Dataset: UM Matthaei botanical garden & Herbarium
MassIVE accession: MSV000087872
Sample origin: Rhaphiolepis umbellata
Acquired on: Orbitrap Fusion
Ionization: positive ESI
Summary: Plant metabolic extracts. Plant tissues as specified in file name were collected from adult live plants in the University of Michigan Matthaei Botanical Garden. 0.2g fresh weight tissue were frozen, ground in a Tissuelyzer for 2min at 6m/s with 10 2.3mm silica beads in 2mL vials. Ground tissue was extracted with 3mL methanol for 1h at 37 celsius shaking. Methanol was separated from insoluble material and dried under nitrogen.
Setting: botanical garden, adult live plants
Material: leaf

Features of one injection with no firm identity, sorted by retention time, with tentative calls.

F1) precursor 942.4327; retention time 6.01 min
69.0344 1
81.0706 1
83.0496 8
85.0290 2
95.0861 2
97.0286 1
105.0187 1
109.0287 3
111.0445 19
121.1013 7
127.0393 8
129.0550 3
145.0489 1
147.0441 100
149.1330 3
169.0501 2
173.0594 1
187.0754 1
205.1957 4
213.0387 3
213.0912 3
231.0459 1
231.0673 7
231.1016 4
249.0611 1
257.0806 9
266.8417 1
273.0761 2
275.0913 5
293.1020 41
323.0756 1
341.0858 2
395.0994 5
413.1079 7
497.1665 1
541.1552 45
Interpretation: Best ion formula, uncertain: C45H68NO20+.
Assigned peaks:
  83.0496 C5H7O+
  111.0445 C6H7O2+
  121.1013 C9H13+
  127.0393 C6H7O3+
  147.0441 C9H7O2+
  205.1957 C15H25+
  257.0806 C15H13O4+
  275.0913 C15H15O5+
  293.1020 C15H17O6+
  395.0994 C18H19O10+
  413.1079 C18H21O11+
  541.1552 C24H29O14+

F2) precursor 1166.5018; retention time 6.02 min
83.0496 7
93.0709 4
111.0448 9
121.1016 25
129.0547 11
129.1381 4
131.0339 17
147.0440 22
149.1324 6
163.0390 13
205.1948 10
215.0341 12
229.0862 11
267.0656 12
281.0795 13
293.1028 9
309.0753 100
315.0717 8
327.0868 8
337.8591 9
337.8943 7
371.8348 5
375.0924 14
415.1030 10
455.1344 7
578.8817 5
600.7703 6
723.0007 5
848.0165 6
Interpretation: Fragments with one fitting formula: 149.1324 C11H17+, 121.1016 C9H13+, 111.0448 C6H7O2+, 83.0496 C5H7O+. No confident formula. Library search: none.

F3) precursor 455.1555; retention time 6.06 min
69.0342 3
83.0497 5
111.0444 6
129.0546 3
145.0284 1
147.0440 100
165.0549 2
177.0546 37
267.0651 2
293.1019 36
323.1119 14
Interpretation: Best ion formula, uncertain: C21H27O11+.
Assigned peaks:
  83.0497 C5H7O+
  111.0444 C6H7O2+
  147.0440 C9H7O2+
  177.0546 C10H9O3+
  293.1019 C15H17O6+ (loss of C6H10O5)
  323.1119 C16H19O7+ (loss of C5H8O4)

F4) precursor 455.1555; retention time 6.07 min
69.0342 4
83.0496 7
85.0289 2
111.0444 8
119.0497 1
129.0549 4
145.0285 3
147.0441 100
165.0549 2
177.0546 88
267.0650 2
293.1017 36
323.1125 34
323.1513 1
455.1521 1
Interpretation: Best ion formula, uncertain: C21H27O11+.
Assigned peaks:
  69.0342 C4H5O+
  83.0496 C5H7O+
  111.0444 C6H7O2+
  147.0441 C9H7O2+
  177.0546 C10H9O3+
  293.1017 C15H17O6+ (loss of C6H10O5)
  323.1125 C16H19O7+ (loss of C5H8O4)
  455.1521 precursor

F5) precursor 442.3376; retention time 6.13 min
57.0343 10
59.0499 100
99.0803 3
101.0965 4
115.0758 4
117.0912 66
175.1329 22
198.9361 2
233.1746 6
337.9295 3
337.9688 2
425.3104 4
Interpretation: Likely PPG (7), CC(O)COC(C)COC(C)COC(C)COC(C)COC(C)COC(C)CO (C21H44O8, [M+NH4]+). Likely class: Organooxygen compounds.
Structure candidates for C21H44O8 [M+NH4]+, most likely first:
  0.86 PPG (7), CC(O)COC(C)COC(C)COC(C)COC(C)COC(C)COC(C)CO
  0.03 CC(O)COCC(C)OCC(C)OCC(C)OCC(C)OCC(C)OCC(C)O
  0.11 none of these
Assigned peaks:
  57.0343 C3H5O+
  59.0499 C3H7O+
  117.0912 C6H13O2+
  175.1329 C9H19O3+
  233.1746 C12H25O4+
  425.3104 C21H45O8+ (loss of NH3)

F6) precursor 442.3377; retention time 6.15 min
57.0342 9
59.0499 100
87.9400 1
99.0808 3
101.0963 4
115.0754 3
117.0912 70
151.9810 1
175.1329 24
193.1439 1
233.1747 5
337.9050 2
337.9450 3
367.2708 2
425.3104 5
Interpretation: Likely PPG (7), CC(O)COC(C)COC(C)COC(C)COC(C)COC(C)COC(C)CO (C21H44O8, [M+NH4]+).
Structure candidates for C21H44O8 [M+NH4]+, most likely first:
  0.86 PPG (7), CC(O)COC(C)COC(C)COC(C)COC(C)COC(C)COC(C)CO
  0.03 CC(O)COCC(C)OCC(C)OCC(C)OCC(C)OCC(C)OCC(C)O
  0.11 none of these
Assigned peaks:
  57.0342 C3H5O+
  59.0499 C3H7O+
  101.0963 C6H13O+
  117.0912 C6H13O2+
  175.1329 C9H19O3+
  233.1747 C12H25O4+
  425.3104 C21H45O8+ (loss of NH3)

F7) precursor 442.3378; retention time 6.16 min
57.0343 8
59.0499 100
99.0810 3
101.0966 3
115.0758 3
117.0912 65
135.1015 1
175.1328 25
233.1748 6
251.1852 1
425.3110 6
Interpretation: Likely PPG (7), CC(O)COC(C)COC(C)COC(C)COC(C)COC(C)COC(C)CO (C21H44O8, [M+NH4]+). Likely class: Organooxygen compounds.
Structure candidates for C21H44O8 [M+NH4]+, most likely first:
  0.86 PPG (7), CC(O)COC(C)COC(C)COC(C)COC(C)COC(C)COC(C)CO
  0.03 CC(O)COCC(C)OCC(C)OCC(C)OCC(C)OCC(C)OCC(C)O
  0.11 none of these
Assigned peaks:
  57.0343 C3H5O+
  59.0499 C3H7O+
  117.0912 C6H13O2+
  175.1328 C9H19O3+
  233.1748 C12H25O4+
  425.3110 C21H45O8+ (loss of NH3)

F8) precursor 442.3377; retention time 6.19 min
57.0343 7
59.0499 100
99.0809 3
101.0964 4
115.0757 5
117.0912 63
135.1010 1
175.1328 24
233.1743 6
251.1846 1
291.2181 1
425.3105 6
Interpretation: Likely PPG (7), CC(O)COC(C)COC(C)COC(C)COC(C)COC(C)COC(C)CO (C21H44O8, [M+NH4]+). Likely class: Organooxygen compounds.
Structure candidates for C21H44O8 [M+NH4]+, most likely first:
  0.86 PPG (7), CC(O)COC(C)COC(C)COC(C)COC(C)COC(C)COC(C)CO
  0.03 CC(O)COCC(C)OCC(C)OCC(C)OCC(C)OCC(C)OCC(C)O
  0.11 none of these
Assigned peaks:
  57.0343 C3H5O+
  59.0499 C3H7O+
  115.0757 C6H11O2+
  117.0912 C6H13O2+
  175.1328 C9H19O3+
  233.1743 C12H25O4+
  425.3105 C21H45O8+ (loss of NH3)

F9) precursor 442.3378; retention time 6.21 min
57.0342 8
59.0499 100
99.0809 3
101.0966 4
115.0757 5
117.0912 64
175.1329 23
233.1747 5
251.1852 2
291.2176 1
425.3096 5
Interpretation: Likely PPG (7), CC(O)COC(C)COC(C)COC(C)COC(C)COC(C)COC(C)CO (C21H44O8, [M+NH4]+). Likely class: Organooxygen compounds.
Structure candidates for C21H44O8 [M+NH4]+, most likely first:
  0.86 PPG (7), CC(O)COC(C)COC(C)COC(C)COC(C)COC(C)COC(C)CO
  0.03 CC(O)COCC(C)OCC(C)OCC(C)OCC(C)OCC(C)OCC(C)O
  0.11 none of these
Assigned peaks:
  57.0342 C3H5O+
  59.0499 C3H7O+
  101.0966 C6H13O+
  115.0757 C6H11O2+
  117.0912 C6H13O2+
  175.1329 C9H19O3+
  233.1747 C12H25O4+

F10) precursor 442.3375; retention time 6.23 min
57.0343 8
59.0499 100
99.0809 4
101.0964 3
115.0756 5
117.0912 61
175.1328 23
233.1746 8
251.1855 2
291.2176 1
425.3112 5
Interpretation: Likely PPG (7), CC(O)COC(C)COC(C)COC(C)COC(C)COC(C)COC(C)CO (C21H44O8, [M+NH4]+). Likely class: Organooxygen compounds.
Structure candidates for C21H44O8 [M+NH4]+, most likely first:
  0.86 PPG (7), CC(O)COC(C)COC(C)COC(C)COC(C)COC(C)COC(C)CO
  0.03 CC(O)COCC(C)OCC(C)OCC(C)OCC(C)OCC(C)OCC(C)O
  0.11 none of these
Assigned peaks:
  57.0343 C3H5O+
  59.0499 C3H7O+
  115.0756 C6H11O2+
  117.0912 C6H13O2+
  175.1328 C9H19O3+
  233.1746 C12H25O4+
  425.3112 C21H45O8+ (loss of NH3)

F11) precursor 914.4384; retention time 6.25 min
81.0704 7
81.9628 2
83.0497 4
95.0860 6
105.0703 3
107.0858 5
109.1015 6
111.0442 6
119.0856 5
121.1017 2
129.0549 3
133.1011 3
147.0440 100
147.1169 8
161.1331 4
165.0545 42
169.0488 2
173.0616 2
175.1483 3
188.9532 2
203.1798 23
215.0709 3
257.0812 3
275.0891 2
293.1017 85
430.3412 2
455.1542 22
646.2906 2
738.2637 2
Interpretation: Fragments with one fitting formula: 147.1169 C11H15+, 109.1015 C8H13+, 107.0858 C8H11+, 95.0860 C7H11+, 81.0704 C6H9+. No confident formula. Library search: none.

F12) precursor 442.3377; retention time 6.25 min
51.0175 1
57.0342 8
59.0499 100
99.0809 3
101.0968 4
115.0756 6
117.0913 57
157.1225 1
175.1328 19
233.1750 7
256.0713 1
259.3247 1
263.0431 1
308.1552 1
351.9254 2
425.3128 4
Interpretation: Likely PPG (7), CC(O)COC(C)COC(C)COC(C)COC(C)COC(C)COC(C)CO (C21H44O8, [M+NH4]+). Likely class: Organooxygen compounds.
Structure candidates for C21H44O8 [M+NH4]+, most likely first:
  0.86 PPG (7), CC(O)COC(C)COC(C)COC(C)COC(C)COC(C)COC(C)CO
  0.03 CC(O)COCC(C)OCC(C)OCC(C)OCC(C)OCC(C)OCC(C)O
  0.11 none of these
Assigned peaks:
  57.0342 C3H5O+
  59.0499 C3H7O+
  115.0756 C6H11O2+
  117.0913 C6H13O2+
  175.1328 C9H19O3+
  233.1750 C12H25O4+

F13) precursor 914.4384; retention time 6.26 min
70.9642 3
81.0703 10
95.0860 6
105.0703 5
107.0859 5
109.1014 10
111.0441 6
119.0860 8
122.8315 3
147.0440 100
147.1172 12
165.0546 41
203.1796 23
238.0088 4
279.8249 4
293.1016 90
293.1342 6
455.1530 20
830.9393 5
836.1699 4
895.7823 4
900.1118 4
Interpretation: Best ion formula, uncertain: C42H69NNaO19+. Another ion of the same compound would help confirm this.
Assigned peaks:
  81.0703 C6H9+
  95.0860 C7H11+
  105.0703 C8H9+
  107.0859 C8H11+
  109.1014 C8H13+
  111.0441 C6H7O2+
  119.0860 C9H11+
  147.0440 C9H7O2+
  147.1172 C11H15+
  165.0546 C9H9O3+
  203.1796 C15H23+
  293.1342 C23H17+
  455.1530 C19H28NaO11+

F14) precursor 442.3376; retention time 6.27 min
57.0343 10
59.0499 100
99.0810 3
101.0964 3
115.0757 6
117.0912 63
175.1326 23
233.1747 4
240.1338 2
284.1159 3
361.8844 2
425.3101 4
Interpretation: Likely PPG (7), CC(O)COC(C)COC(C)COC(C)COC(C)COC(C)COC(C)CO (C21H44O8, [M+NH4]+). Likely class: Organooxygen compounds.
Structure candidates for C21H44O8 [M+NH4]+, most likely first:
  0.86 PPG (7), CC(O)COC(C)COC(C)COC(C)COC(C)COC(C)COC(C)CO
  0.03 CC(O)COCC(C)OCC(C)OCC(C)OCC(C)OCC(C)OCC(C)O
  0.11 none of these
Assigned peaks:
  57.0343 C3H5O+
  59.0499 C3H7O+
  115.0757 C6H11O2+
  117.0912 C6H13O2+
  175.1326 C9H19O3+
  425.3101 C21H45O8+ (loss of NH3)

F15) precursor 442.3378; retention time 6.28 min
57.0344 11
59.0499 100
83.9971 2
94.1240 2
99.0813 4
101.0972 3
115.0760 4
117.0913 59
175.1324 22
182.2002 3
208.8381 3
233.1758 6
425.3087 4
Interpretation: Likely PPG (7), CC(O)COC(C)COC(C)COC(C)COC(C)COC(C)COC(C)CO (C21H44O8, [M+NH4]+). Likely class: Organooxygen compounds.
Structure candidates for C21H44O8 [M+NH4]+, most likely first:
  0.86 PPG (7), CC(O)COC(C)COC(C)COC(C)COC(C)COC(C)COC(C)CO
  0.03 CC(O)COCC(C)OCC(C)OCC(C)OCC(C)OCC(C)OCC(C)O
  0.11 none of these
Assigned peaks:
  57.0344 C3H5O+
  59.0499 C3H7O+
  117.0913 C6H13O2+
  175.1324 C9H19O3+
  233.1758 C12H25O4+

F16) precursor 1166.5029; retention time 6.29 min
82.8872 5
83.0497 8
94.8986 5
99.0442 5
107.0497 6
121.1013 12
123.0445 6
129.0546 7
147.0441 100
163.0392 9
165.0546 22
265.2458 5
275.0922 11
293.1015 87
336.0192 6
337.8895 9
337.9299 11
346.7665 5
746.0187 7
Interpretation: Fragments with one fitting formula: 123.0445 C7H7O2+, 121.1013 C9H13+, 107.0497 C7H7O+, 83.0497 C5H7O+. No confident formula. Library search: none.
